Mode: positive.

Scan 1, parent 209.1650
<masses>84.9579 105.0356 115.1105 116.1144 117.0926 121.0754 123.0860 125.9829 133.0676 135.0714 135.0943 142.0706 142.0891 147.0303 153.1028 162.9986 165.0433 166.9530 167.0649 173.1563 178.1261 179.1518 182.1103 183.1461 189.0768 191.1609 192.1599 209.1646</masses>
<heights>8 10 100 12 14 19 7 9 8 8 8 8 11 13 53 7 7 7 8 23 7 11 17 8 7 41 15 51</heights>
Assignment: The ion is C12H21N2O+. This scan alone may not settle the call. Retention time: 185 s.

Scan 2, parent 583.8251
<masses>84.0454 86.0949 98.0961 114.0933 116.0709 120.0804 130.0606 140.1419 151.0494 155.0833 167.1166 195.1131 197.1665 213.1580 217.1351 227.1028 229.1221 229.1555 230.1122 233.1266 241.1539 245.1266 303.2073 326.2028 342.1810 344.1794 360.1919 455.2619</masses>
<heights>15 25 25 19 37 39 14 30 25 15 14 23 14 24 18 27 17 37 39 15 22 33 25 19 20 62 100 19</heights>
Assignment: Low-mass fragments fit 120.0804 C8H10N+, 116.0709 C5H10NO2+, 98.0961 C6H12N+. Commonly read as 120.0804 (phenylalanine immonium), though other structures fit. Retention time: 181 s.

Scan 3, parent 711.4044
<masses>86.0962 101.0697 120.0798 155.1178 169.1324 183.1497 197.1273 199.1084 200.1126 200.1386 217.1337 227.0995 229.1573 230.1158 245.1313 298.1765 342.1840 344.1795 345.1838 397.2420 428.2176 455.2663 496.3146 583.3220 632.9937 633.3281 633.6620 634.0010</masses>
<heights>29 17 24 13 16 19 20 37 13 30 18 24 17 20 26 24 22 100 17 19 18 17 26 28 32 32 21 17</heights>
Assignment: Low-mass fragments fit 155.1178 C8H15N2O+, 120.0798 C8H10N+, 101.0697 C4H9N2O+, 86.0962 C5H12N+. Commonly read as 120.0798 (phenylalanine immonium), 86.0962 (leucine or isoleucine immonium), though other structures fit. Retention time: 174 s.

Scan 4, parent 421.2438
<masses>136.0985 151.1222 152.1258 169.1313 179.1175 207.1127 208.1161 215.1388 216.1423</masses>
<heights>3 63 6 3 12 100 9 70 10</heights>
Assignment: Ion C21H33N4O5+, likely [M+H]+ of C21H32N4O5; structure open. Confidence 0.84. Retention time: 174 s.
Assigned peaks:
- 151.1222 C9H15N2+
- 179.1175 C10H15N2O+
- 207.1127 C11H15N2O2+
- 215.1388 C10H19N2O3+

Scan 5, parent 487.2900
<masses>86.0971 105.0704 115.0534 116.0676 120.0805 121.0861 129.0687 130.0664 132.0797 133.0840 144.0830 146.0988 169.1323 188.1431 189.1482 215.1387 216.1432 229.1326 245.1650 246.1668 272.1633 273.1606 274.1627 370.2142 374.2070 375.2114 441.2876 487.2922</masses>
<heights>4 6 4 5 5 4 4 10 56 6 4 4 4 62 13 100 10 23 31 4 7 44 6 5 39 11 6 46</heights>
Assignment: Ion C26H39N4O5+, likely [M+H]+ of C26H38N4O5; structure open. Confidence 0.76. Retention time: 175 s.
Assigned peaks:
- 105.0704 C8H9+
- 115.0534 C9H7+
- 120.0805 C8H10N+
- 121.0861 C5H13O3+
- 132.0797 C9H10N+
- 188.1431 C13H18N+
- 215.1387 C10H19N2O3+
- 229.1326 C14H17N2O+
- 245.1650 C15H21N2O+
- 272.1633 C17H22NO2+
- 374.2070 C20H28N3O4+ (loss of C6H11NO)
- 487.2922 C26H39N4O5+ (precursor)

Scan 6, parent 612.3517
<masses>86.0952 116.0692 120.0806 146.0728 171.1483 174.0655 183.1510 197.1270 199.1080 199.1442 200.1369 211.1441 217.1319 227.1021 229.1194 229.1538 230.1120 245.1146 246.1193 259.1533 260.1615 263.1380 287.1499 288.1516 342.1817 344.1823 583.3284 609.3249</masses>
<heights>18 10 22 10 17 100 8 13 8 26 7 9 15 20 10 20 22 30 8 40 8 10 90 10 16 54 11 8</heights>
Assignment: Low-mass fragments fit 120.0806 C8H10N+. Commonly read as 120.0806 (phenylalanine immonium), though other structures fit. Retention time: 173 s.

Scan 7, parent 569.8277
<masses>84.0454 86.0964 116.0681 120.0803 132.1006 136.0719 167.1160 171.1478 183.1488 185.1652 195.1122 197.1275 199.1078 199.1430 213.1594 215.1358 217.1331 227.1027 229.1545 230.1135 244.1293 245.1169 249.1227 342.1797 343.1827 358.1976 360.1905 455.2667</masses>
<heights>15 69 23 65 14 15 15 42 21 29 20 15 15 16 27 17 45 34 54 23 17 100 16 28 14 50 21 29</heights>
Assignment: Low-mass fragments fit 120.0803 C8H10N+, 86.0964 C5H12N+. Commonly read as 120.0803 (phenylalanine immonium), 86.0964 (leucine or isoleucine immonium), though other structures fit. Retention time: 170 s.

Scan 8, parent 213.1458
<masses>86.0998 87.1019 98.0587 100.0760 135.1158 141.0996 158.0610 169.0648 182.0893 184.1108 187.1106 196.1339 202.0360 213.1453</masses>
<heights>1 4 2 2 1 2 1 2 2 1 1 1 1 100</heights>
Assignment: The ion is C10H22NaO3+. Another ion of the same compound would help confirm this. Retention time: 183 s.

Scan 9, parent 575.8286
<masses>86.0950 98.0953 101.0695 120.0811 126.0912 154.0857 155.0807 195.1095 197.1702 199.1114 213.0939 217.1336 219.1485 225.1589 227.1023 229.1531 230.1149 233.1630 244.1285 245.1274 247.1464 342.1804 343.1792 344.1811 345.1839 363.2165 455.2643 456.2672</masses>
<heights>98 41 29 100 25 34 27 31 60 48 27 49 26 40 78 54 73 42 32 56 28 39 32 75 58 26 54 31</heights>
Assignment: Low-mass fragments fit 154.0857 C8H12NO2+, 126.0912 C7H12NO+, 120.0811 C8H10N+, 98.0953 C6H12N+. Commonly read as 120.0811 (phenylalanine immonium), though other structures fit. Retention time: 183 s.

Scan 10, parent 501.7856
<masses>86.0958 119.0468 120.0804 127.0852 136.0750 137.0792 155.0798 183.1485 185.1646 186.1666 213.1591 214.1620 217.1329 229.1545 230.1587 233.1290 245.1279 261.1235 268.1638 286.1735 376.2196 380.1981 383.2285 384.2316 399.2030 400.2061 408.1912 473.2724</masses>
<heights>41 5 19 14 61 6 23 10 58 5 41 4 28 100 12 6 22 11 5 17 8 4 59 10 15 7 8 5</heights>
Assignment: Low-mass fragments fit 120.0804 C8H10N+, 86.0958 C5H12N+. Commonly read as 120.0804 (phenylalanine immonium), 86.0958 (leucine or isoleucine immonium), though other structures fit. Retention time: 171 s.

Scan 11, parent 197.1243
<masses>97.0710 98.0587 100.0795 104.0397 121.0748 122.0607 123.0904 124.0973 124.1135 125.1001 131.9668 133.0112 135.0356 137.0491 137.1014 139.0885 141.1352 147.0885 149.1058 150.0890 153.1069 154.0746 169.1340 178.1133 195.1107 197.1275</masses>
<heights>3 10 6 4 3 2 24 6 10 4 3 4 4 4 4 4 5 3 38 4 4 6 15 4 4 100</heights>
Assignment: Low-mass fragments fit 123.0904 C7H11N2+, 121.0748 C7H9N2+. Retention time: 185 s.

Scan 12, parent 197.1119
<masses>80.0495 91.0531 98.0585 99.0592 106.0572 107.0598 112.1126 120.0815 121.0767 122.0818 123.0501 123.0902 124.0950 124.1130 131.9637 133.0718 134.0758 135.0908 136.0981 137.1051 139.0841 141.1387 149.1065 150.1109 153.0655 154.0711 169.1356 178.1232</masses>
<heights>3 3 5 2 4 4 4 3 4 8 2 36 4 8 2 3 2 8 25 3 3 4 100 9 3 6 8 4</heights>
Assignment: Unknown. Retention time: 184 s.

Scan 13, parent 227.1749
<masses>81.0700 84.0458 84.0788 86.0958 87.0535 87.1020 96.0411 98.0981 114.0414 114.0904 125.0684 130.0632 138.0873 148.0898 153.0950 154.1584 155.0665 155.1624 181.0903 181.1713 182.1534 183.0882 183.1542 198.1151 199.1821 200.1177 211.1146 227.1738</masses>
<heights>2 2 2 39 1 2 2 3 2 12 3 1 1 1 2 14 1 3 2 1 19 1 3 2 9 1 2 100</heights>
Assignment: Ion C12H23N2O2+, likely [M+H]+ of C12H22N2O2; structure open. Likely class: Carboxylic acids and derivatives. This scan alone may not settle the call. Confidence 0.91. Retention time: 169 s.
Ranked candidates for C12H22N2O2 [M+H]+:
- 0.30 Cyclo(L-leucyl-leucyl), CC(C)CC1NC(=O)C(CC(C)C)NC1=O
- 0.09 Cyclo-(Leu-Ile), CCC(C)C1N=C(O)C(CC(C)C)N=C1O
- 0.05 cyclo(L-isoleucyl-isoleucyl), CCC(C)C1NC(=O)C(C(C)CC)NC1=O
- 0.56 other
Assigned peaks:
- 81.0700 C6H9+ (loss of C6H14N2O2)
- 86.0958 C5H12N+ (loss of C7H11NO2)
- 114.0904 C6H12NO+ (loss of C6H11NO)
- 154.1584 C10H20N+ (loss of C2H3NO2)
- 182.1534 C11H20NO+ (loss of CH3NO)
- 227.1738 C12H23N2O2+ (precursor)

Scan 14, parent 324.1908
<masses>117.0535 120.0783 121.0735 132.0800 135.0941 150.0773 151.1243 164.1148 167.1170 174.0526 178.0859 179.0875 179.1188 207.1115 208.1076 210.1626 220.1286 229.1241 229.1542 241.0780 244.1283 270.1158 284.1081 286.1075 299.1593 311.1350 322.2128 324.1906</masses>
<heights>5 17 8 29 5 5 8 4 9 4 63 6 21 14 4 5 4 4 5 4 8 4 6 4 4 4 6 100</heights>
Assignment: Ion C16H26N3O4+, likely [M+H]+ of C16H25N3O4; structure open. This scan alone may not settle the call. Confidence 0.83. Retention time: 181 s.
Assigned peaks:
- 117.0535 C5H9O3+
- 132.0800 C9H10N+ (loss of C7H16N2O4)
- 167.1170 C9H15N2O+ (loss of C7H11NO3)
- 178.0859 C10H12NO2+ (loss of C6H14N2O2)
- 207.1115 C11H15N2O2+ (loss of C5H11NO2)
- 208.1076 C10H14N3O2+ (loss of C6H12O2)
- 220.1286 C8H18N3O4+ (loss of C8H8)
- 229.1542 C11H21N2O3+ (loss of C5H5NO)
- 244.1283 C10H18N3O4+ (loss of C6H8)
- 324.1906 C16H26N3O4+ (precursor)

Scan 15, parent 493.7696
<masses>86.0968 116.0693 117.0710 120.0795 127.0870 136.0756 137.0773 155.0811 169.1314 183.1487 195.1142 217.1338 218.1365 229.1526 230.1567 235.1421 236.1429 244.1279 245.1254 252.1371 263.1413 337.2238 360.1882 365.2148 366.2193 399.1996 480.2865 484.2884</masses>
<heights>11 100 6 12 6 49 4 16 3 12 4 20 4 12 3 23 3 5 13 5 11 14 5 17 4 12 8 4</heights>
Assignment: Low-mass fragments fit 155.0811 C7H11N2O2+, 136.0756 C8H10NO+, 120.0795 C8H10N+, 86.0968 C5H12N+. Commonly read as 136.0756 (tyrosine immonium), though other structures fit. Retention time: 169 s.

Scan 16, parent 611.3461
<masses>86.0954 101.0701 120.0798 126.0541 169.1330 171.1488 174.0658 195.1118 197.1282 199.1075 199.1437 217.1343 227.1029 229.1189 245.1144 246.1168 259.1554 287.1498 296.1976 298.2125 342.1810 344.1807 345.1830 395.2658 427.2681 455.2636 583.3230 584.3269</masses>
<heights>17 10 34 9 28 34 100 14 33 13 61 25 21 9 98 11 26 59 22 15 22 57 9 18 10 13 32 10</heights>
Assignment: Low-mass fragments fit 171.1488 C9H19N2O+, 169.1330 C9H17N2O+, 120.0798 C8H10N+, 101.0701 C4H9N2O+, 86.0954 C5H12N+. Commonly read as 120.0798 (phenylalanine immonium), 86.0954 (leucine or isoleucine immonium), though other structures fit. Retention time: 170 s.

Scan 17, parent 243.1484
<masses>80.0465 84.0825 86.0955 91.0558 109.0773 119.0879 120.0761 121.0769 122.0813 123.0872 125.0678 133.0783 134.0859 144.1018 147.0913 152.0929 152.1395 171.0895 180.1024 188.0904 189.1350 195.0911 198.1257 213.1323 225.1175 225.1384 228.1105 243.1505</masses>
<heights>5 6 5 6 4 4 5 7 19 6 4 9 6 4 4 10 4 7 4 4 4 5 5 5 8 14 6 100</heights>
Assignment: Precursor loses H2O to 225.1384, CH3NO to 198.1257. Low-mass fragments fit 147.0913 C9H11N2+, 122.0813 C4H12NO3+. Retention time: 184 s.

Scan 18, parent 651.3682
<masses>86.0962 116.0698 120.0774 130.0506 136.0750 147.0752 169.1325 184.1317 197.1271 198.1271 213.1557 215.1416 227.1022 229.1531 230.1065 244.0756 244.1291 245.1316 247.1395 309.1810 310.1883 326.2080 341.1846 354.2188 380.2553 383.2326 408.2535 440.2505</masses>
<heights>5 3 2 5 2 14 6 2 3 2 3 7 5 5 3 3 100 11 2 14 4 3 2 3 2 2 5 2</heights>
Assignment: Ion C31H51N6O9+, likely [M+H]+ of C31H50N6O9; structure open. Confidence 0.89. Retention time: 183 s.
Assigned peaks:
- 86.0962 C5H12N+
- 147.0752 C5H11N2O3+
- 169.1325 C9H17N2O+
- 215.1416 C15H19O+
- 229.1531 C11H21N2O3+
- 244.1291 C10H18N3O4+
- 408.2535 C26H34NO3+

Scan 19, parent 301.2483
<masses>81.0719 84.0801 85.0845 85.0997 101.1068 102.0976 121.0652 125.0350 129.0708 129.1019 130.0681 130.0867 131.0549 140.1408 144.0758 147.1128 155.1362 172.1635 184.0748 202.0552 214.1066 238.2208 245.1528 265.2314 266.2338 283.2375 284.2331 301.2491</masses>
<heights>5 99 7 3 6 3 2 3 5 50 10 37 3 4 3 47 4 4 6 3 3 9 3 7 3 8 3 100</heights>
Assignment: [M+H]+ of C16H32N2O3; probably Lys-C10:0, CCCCCCCCCC(=O)NC(CCCCN)C(=O)O or a near isomer. Likely class: Carboxylic acids and derivatives. This scan alone may not settle the call. Confidence 0.71. Retention time: 177 s.
Ranked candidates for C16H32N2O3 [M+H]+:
- 0.45 Lys-C10:0, CCCCCCCCCC(=O)NC(CCCCN)C(=O)O
- 0.03 C10:0 N-Acyl Lysine, CCCCCCCCCC(=O)NCCCCC(N)C(=O)O
- 0.52 other
Assigned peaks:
- 84.0801 C5H10N+
- 101.1068 C5H13N2+
- 129.1019 C6H13N2O+ (loss of C10H20O2)
- 130.0867 C6H12NO2+ (loss of C10H21NO)
- 147.1128 C6H15N2O2+ (loss of C10H18O)
- 283.2375 C16H31N2O2+ (loss of H2O)
- 301.2491 C16H33N2O3+ (precursor)

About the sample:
Species named by the depositors: Escherichia coli
MS platform: maXis 4G
Preparation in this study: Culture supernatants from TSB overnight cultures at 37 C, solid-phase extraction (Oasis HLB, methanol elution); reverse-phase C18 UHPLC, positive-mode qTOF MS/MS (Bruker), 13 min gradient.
Material: culture supernatant
Extract: solid-phase extraction, methanol eluate
Medium: tryptic soy broth
Data set: AMG Bloom Attack
Keywords: bacteria, cultures, bloom
